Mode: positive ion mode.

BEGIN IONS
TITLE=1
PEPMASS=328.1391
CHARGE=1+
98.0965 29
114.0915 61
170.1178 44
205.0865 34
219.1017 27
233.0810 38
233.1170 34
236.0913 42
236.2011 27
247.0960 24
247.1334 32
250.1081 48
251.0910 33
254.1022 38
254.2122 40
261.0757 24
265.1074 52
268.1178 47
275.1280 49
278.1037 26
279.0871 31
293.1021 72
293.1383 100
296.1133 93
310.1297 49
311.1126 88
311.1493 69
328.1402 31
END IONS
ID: The ion is C15H22NO7+. RT 5.1 min.
Peak formulas, by exact mass: 98.0965: C6H12N+; 114.0915: C6H12NO+; 170.1178: C9H16NO2+; 205.0865: C12H13O3+; 219.1017: C13H15O3+; 233.0810: C13H13O4+ (loss of C2H9NO3); 233.1170: C14H17O3+ (loss of CH5NO4); 236.0913: C12H14NO4+ (loss of C3H8O3); 247.0960: C14H15O4+ (loss of CH7NO3); 250.1081: C13H16NO4+ (loss of C2H6O3); 251.0910: C13H15O5+ (loss of C2H7NO2); 254.1022: C12H16NO5+ (loss of C3H6O2); 261.0757: C14H13O5+ (loss of CH9NO2); 265.1074: C14H17O5+ (loss of CH5NO2); 268.1178: C13H18NO5+ (loss of C2H4O2); 279.0871: C14H15O6+ (loss of CH7NO); 293.1021: C15H17O6+ (loss of H2O + NH3); 296.1133: C14H18NO6+ (loss of CH4O); 310.1297: C15H20NO6+ (loss of H2O); 311.1126: C15H19O7+ (loss of NH3); 328.1402: precursor

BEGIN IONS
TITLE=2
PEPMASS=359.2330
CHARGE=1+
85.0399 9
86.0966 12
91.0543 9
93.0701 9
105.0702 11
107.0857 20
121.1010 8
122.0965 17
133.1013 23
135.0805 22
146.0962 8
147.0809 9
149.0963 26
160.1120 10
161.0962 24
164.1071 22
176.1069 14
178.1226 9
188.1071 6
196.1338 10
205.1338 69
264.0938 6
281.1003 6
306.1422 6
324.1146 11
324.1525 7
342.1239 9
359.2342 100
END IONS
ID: Likely formula C21H30N2O3 ([M+H]+, ion C21H31N2O3+). RT 5.1 min.
Peak formulas, by exact mass: 85.0399: C3H5N2O+; 86.0966: C5H12N+; 91.0543: C7H7+; 93.0701: C7H9+; 105.0702: C8H9+; 107.0857: C8H11+; 121.1010: C9H13+; 122.0965: C8H12N+; 133.1013: C10H13+; 135.0805: C9H11O+; 146.0962: C10H12N+; 147.0809: C10H11O+; 149.0963: C10H13O+; 160.1120: C11H14N+; 161.0962: C11H13O+; 164.1071: C10H14NO+; 176.1069: C11H14NO+; 178.1226: C11H16NO+; 188.1071: C12H14NO+; 196.1338: C11H18NO2+; 205.1338: C12H17N2O+; 359.2342: precursor

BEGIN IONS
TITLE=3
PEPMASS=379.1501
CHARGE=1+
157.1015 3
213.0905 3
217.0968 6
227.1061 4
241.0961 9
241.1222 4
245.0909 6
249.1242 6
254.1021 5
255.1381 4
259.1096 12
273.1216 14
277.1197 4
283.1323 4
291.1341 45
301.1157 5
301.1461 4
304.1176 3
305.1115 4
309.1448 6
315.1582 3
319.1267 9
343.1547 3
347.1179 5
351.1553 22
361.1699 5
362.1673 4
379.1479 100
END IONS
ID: Losses from the precursor: CO to 351.1553, C6H10O5 to 217.0968. Fragments with one fitting formula: 157.1015 C12H13+. RT 6.0 min.

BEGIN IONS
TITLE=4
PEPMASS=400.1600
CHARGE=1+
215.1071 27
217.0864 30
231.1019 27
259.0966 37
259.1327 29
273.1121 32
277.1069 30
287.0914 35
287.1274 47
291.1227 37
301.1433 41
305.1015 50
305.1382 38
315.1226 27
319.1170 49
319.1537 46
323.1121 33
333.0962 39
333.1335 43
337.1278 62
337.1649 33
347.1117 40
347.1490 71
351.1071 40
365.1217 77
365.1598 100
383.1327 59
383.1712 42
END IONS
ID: Likely formula C18H22O9 ([M+NH4]+, ion C18H26NO9+). RT 5.5 min.
Peak formulas, by exact mass: 215.1071: C14H15O2+; 217.0864: C13H13O3+; 231.1019: C14H15O3+; 259.0966: C15H15O4+; 259.1327: C16H19O3+; 273.1121: C16H17O4+; 277.1069: C15H17O5+; 287.0914: C16H15O5+; 287.1274: C17H19O4+; 291.1227: C16H19O5+; 305.1015: C16H17O6+ (loss of C2H9NO3); 305.1382: C17H21O5+ (loss of CH5NO4); 319.1170: C17H19O6+ (loss of CH7NO3); 323.1121: C16H19O7+ (loss of C2H7NO2); 337.1278: C17H21O7+ (loss of CH5NO2); 351.1071: C17H19O8+ (loss of CH7NO)

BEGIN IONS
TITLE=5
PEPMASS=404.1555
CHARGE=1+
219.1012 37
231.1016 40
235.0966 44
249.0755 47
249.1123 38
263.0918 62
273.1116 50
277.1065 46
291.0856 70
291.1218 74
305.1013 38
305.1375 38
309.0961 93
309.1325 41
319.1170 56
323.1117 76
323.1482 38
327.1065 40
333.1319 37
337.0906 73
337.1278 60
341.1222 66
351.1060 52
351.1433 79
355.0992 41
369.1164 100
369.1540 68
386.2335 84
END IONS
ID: Likely formula C17H22O10 ([M+NH4]+, ion C17H26NO10+). RT 5.1 min.

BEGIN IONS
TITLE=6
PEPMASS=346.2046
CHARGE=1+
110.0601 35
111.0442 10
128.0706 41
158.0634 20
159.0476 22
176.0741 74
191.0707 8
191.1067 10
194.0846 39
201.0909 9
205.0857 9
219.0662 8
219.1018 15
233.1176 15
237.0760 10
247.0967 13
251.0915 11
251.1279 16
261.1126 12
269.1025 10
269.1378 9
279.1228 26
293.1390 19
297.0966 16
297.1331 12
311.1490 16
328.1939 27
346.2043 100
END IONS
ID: Losses from the precursor: H2O to 328.1939. Candidate ion formulas, none certain: C17H32NO4S+ (49% of fragment height). The first would be C17H31NO4S as [M+H]+. Assuming C17H32NO4S+: fragment formulas: 328.1939 C17H30NO3S+, 194.0846 C7H16NO3S+, 176.0741 C7H14NO2S+, 159.0476 C7H11O2S+, 158.0634 C7H12NOS+, 128.0706 C6H10NO2+, 111.0442 C6H7O2+, 110.0601 C6H8NO+. RT 6.4 min.

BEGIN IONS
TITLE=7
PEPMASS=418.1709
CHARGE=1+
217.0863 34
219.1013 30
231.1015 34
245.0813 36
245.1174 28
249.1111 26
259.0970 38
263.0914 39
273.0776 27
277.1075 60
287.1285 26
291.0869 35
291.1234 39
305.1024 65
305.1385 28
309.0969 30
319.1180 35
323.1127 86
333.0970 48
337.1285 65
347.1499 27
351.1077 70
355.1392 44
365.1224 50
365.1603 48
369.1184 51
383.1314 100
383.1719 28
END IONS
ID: Likely formula C18H24O10 ([M+NH4]+, ion C18H28NO10+). RT 5.3 min.
Peak formulas, by exact mass: 217.0863: C13H13O3+; 219.1013: C13H15O3+; 245.1174: C15H17O3+; 259.0970: C15H15O4+; 277.1075: C15H17O5+; 287.1285: C17H19O4+; 291.0869: C15H15O6+; 291.1234: C16H19O5+; 305.1024: C16H17O6+; 305.1385: C17H21O5+; 309.0969: C15H17O7+; 319.1180: C17H19O6+ (loss of CH9NO4); 323.1127: C16H19O7+ (loss of C2H9NO3); 333.0970: C17H17O7+ (loss of CH11NO3); 337.1285: C17H21O7+ (loss of CH7NO3); 351.1077: C17H19O8+ (loss of CH9NO2); 355.1392: C17H23O8+ (loss of CH5NO2); 365.1224: C18H21O8+ (loss of 2 H2O + NH3); 369.1184: C17H21O9+ (loss of CH7NO)

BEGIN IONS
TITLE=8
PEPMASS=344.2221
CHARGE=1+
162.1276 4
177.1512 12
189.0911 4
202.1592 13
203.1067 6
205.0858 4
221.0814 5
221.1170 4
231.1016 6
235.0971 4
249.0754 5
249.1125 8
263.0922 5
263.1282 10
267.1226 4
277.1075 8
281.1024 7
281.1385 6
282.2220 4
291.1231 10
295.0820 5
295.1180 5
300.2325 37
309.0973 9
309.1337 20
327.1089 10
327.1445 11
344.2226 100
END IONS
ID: Best ion formula, uncertain: C21H30NO3+. The call may need more than this one scan. RT 5.2 min.

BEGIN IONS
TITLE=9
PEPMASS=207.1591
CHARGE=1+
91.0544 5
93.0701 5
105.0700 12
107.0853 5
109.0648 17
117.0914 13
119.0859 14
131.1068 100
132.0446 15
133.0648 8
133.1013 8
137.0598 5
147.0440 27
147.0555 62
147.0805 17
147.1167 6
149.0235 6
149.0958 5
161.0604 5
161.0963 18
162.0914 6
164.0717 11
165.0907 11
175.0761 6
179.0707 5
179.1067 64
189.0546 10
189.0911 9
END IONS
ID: Likely formula C10H22O4 ([M+H]+, ion C10H23O4+). RT 4.9 min.

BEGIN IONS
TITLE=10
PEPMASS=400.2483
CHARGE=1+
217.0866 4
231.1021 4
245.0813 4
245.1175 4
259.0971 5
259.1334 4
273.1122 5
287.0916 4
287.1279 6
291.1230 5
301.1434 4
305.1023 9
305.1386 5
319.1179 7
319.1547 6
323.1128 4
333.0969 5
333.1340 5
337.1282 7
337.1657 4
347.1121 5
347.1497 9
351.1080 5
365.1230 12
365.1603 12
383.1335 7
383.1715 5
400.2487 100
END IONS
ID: Unassigned. RT 5.4 min.

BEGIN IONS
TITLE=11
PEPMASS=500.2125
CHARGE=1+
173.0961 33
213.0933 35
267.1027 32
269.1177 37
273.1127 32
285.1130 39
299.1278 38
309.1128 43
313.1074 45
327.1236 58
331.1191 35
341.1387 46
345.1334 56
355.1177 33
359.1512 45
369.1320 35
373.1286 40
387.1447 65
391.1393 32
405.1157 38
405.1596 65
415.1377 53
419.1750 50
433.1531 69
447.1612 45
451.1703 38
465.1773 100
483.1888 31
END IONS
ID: Best ion formula, uncertain: C23H34NO11+. RT 6.0 min.

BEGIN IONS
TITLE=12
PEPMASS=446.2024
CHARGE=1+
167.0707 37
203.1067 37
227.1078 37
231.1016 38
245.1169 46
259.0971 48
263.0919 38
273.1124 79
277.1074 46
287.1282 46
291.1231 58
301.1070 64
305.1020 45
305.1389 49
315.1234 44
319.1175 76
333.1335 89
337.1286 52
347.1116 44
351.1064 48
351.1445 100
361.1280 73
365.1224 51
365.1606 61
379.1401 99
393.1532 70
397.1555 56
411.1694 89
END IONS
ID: Likely formula C20H28O10 ([M+NH4]+, ion C20H32NO10+). RT 6.1 min.
Peak formulas, by exact mass: 167.0707: C9H11O3+; 203.1067: C13H15O2+; 227.1078: C15H15O2+; 231.1016: C14H15O3+; 245.1169: C15H17O3+; 287.1282: C17H19O4+; 301.1070: C17H17O5+; 305.1389: C17H21O5+; 315.1234: C18H19O5+; 319.1175: C17H19O6+; 333.1335: C18H21O6+; 337.1286: C17H21O7+; 351.1445: C18H23O7+ (loss of C2H9NO3); 361.1280: C19H21O7+ (loss of CH11NO3); 365.1224: C18H21O8+ (loss of C2H11NO2); 365.1606: C19H25O7+ (loss of CH7NO3); 379.1401: C19H23O8+ (loss of CH9NO2)

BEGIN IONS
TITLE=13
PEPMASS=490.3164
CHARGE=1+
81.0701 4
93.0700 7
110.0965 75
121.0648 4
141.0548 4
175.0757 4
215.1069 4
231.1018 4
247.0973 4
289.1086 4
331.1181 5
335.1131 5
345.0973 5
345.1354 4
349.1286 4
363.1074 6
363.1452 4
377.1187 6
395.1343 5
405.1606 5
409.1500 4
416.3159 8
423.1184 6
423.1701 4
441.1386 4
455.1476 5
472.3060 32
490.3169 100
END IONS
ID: Best ion formula, uncertain: C28H44NO6+. RT 6.1 min.
Peak formulas, by exact mass: 81.0701: C6H9+; 93.0700: C7H9+; 110.0965: C7H12N+; 121.0648: C8H9O+; 141.0548: C7H9O3+; 175.0757: C11H11O2+; 215.1069: C14H15O2+; 231.1018: C14H15O3+; 247.0973: C14H15O4+; 416.3159: C26H42NO3+ (loss of C2H2O3); 472.3060: C28H42NO5+ (loss of H2O); 490.3169: precursor

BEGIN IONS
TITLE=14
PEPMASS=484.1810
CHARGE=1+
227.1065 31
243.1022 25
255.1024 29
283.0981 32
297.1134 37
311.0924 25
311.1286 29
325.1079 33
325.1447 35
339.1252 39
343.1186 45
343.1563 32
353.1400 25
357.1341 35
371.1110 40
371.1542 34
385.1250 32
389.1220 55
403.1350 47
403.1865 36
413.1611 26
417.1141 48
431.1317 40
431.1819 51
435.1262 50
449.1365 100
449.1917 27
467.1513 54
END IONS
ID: Best ion formula, uncertain: C22H30NO11+. RT 5.2 min.

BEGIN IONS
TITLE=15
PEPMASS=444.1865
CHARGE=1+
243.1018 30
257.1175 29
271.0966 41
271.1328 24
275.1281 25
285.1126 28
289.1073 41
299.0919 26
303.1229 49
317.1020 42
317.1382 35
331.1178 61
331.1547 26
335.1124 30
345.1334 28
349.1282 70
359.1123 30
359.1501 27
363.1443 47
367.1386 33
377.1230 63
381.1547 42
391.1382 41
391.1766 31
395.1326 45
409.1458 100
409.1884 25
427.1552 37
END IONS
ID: Likely formula C20H26O10 ([M+NH4]+, ion C20H30NO10+). RT 5.9 min.
Peak formulas, by exact mass: 243.1018: C15H15O3+; 271.1328: C17H19O3+; 275.1281: C16H19O4+; 285.1126: C17H17O4+; 299.0919: C17H15O5+; 303.1229: C17H19O5+; 317.1020: C17H17O6+; 317.1382: C18H21O5+; 331.1178: C18H19O6+; 331.1547: C19H23O5+; 335.1124: C17H19O7+; 345.1334: C19H21O6+ (loss of CH9NO4); 349.1282: C18H21O7+ (loss of C2H9NO3); 359.1123: C19H19O7+ (loss of CH11NO3); 363.1443: C19H23O7+ (loss of CH7NO3); 367.1386: C18H23O8+ (loss of C2H7NO2); 377.1230: C19H21O8+ (loss of CH9NO2); 381.1547: C19H25O8+ (loss of CH5NO2); 391.1382: C20H23O8+ (loss of 2 H2O + NH3)

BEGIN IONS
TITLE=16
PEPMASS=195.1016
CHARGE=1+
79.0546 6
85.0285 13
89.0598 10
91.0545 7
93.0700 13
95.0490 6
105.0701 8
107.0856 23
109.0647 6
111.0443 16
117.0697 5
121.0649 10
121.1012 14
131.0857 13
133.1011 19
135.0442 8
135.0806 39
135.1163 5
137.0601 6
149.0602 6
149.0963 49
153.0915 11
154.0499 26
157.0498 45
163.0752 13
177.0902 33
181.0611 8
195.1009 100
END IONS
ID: Likely formula C11H14O3 ([M+H]+, ion C11H15O3+). RT 4.9 min.
Peak formulas, by exact mass: 79.0546: C6H7+; 85.0285: C4H5O2+; 91.0545: C7H7+; 93.0700: C7H9+; 95.0490: C6H7O+; 105.0701: C8H9+ (loss of C3H6O3); 107.0856: C8H11+ (loss of C3H4O3); 109.0647: C7H9O+ (loss of C4H6O2); 111.0443: C6H7O2+ (loss of C5H8O); 117.0697: C9H9+ (loss of C2H6O3); 121.0649: C8H9O+ (loss of C3H6O2); 121.1012: C9H13+ (loss of C2H2O3); 131.0857: C10H11+ (loss of CH2O2 + H2O); 133.1011: C10H13+ (loss of CH2O3); 135.0442: C8H7O2+ (loss of C3H8O); 135.0806: C9H11O+ (loss of C2H4O2); 137.0601: C8H9O2+ (loss of C3H6O); 149.0602: C9H9O2+ (loss of C2H6O); 149.0963: C10H13O+ (loss of CH2O2); 153.0915: C9H13O2+ (loss of C2H2O); 163.0752: C10H11O2+ (loss of CH4O); 195.1009: precursor

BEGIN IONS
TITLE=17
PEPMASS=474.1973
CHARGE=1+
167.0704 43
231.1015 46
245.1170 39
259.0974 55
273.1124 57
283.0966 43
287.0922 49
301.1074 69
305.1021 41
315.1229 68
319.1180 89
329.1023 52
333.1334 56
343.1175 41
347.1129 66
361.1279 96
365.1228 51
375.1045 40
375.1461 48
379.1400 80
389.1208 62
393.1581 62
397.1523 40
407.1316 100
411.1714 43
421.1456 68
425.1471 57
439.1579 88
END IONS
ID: Likely formula C21H28O11 ([M+NH4]+, ion C21H32NO11+). RT 5.7 min.
Peak formulas, by exact mass: 167.0704: C9H11O3+; 231.1015: C14H15O3+; 245.1170: C15H17O3+; 259.0974: C15H15O4+; 315.1229: C18H19O5+; 329.1023: C18H17O6+; 333.1334: C18H21O6+; 343.1175: C19H19O6+; 347.1129: C18H19O7+; 361.1279: C19H21O7+; 365.1228: C18H21O8+; 379.1400: C19H23O8+ (loss of C2H9NO3)

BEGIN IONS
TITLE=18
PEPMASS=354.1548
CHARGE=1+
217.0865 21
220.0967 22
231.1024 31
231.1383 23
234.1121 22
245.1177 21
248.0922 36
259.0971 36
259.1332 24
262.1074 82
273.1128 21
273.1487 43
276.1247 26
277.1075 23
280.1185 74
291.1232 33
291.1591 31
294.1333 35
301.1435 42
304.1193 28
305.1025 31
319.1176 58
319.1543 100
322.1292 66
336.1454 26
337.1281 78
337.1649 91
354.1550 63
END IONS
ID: The ion is C17H24NO7+. This scan alone may not settle the call. RT 5.9 min.
Peak formulas, by exact mass: 217.0865: C13H13O3+; 220.0967: C12H14NO3+; 231.1024: C14H15O3+; 231.1383: C15H19O2+; 234.1121: C13H16NO3+; 245.1177: C15H17O3+; 248.0922: C13H14NO4+; 259.0971: C15H15O4+ (loss of C2H9NO3); 259.1332: C16H19O3+ (loss of CH5NO4); 262.1074: C14H16NO4+ (loss of C3H8O3); 273.1128: C16H17O4+ (loss of CH7NO3); 277.1075: C15H17O5+ (loss of C2H7NO2); 280.1185: C14H18NO5+ (loss of C3H6O2); 291.1232: C16H19O5+ (loss of CH5NO2); 294.1333: C15H20NO5+ (loss of C2H4O2); 305.1025: C16H17O6+ (loss of CH7NO); 319.1176: C17H19O6+ (loss of H2O + NH3); 322.1292: C16H20NO6+ (loss of CH4O); 336.1454: C17H22NO6+ (loss of H2O); 337.1281: C17H21O7+ (loss of NH3); 354.1550: precursor

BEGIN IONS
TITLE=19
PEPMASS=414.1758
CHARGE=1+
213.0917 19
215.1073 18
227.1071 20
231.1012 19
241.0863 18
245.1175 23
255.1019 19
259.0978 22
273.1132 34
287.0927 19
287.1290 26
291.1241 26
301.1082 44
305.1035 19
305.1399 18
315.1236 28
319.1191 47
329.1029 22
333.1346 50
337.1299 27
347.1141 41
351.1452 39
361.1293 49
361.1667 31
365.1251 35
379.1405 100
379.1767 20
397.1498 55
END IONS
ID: Likely formula C19H24O9 ([M+NH4]+, ion C19H28NO9+). RT 5.3 min.
Peak formulas, by exact mass: 213.0917: C14H13O2+; 215.1073: C14H15O2+; 227.1071: C15H15O2+; 231.1012: C14H15O3+; 245.1175: C15H17O3+; 255.1019: C16H15O3+; 273.1132: C16H17O4+; 287.1290: C17H19O4+; 301.1082: C17H17O5+; 315.1236: C18H19O5+ (loss of CH9NO4); 329.1029: C18H17O6+ (loss of CH11NO3); 333.1346: C18H21O6+ (loss of CH7NO3); 361.1293: C19H21O7+ (loss of 2 H2O + NH3); 397.1498: C19H25O9+ (loss of NH3)

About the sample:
Mass spectrometer: Q Exactive
Preparation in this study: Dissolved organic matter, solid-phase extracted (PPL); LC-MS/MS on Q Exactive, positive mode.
Study design: Dissolved organic matter samples were analysed by LC-MS/MS as part of an inter-laboratory comparison. Sample types appear to be A, M and mixtures of A with M at different proportions, with triplicate runs.
Run details: method: Q Exactive, positive mode, MS2; material: dissolved organic matter
Project: DOM Interlab-LCMS Lab1
Keywords: DOM, Interlab compariso
